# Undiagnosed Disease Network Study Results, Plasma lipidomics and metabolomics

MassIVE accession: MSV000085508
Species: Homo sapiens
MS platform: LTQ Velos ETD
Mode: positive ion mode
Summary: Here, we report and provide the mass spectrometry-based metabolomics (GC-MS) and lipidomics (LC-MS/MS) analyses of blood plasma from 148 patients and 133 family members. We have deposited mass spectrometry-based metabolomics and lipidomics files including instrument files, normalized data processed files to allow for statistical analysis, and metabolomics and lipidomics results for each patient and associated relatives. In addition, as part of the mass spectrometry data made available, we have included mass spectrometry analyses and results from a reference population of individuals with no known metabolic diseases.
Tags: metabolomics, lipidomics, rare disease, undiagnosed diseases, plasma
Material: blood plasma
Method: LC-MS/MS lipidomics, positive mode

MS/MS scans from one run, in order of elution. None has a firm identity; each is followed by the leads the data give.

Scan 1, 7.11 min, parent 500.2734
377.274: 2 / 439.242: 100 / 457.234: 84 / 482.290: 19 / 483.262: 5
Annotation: Composition C23H44NNaO7P+; not identified further. This scan alone may not settle the call.

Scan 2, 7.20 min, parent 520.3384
184.043: 23 / 461.282: 3 / 485.282: 2 / 502.330: 100 C26H49NO6P+ (H2O lost) / 503.271: 11
Annotation: Tentatively the lipid LPC 18:2 (C26H51NO7P, [M]+). This scan alone may not settle the call. Confidence 0.55.

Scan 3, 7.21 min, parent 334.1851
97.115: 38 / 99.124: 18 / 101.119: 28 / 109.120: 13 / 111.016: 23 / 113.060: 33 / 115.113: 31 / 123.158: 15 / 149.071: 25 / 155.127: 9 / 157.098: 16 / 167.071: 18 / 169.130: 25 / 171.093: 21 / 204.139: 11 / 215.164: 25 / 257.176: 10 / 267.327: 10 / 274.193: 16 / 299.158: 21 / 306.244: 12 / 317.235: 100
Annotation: Composition C15H28NO7+; not identified further. This scan alone may not settle the call.

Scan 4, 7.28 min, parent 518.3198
146.982: 100 C2H5NaO4P+ / 313.273: 71 C19H37O3+ / 335.255: 3 / 459.248: 98 C21H41NaO7P+ (C3H9N lost) / 518.321: 20 C24H50NNaO7P+ (precursor)
Annotation: Tentatively the lipid LPC 16:0 (C24H50NO7P, [M+Na]+). Confidence 0.64.

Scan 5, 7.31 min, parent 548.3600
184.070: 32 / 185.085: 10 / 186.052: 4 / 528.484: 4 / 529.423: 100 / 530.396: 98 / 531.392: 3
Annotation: Composition C28H53NO7P+; not identified further. The selected precursor is its M+2 isotope peak.

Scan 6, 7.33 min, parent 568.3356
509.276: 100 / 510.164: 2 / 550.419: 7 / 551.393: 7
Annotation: Composition C28H52NNaO7P+; not identified further. This scan alone may not settle the call. Some main peaks are unassigned, so the spectrum may be mixed.

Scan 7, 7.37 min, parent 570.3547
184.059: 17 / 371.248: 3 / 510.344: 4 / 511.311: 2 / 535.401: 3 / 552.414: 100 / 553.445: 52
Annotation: Composition C30H53NO7P+; not identified further. This scan alone may not settle the call. Some main peaks are unassigned, so the spectrum may be mixed.

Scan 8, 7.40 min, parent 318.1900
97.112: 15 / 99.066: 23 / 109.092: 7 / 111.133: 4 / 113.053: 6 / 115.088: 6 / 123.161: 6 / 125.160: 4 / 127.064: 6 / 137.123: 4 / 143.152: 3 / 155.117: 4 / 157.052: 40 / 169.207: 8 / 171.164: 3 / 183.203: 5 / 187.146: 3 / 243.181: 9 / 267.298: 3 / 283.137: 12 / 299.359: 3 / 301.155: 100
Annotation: Composition C15H28NO6+; not identified further. This scan alone may not settle the call.
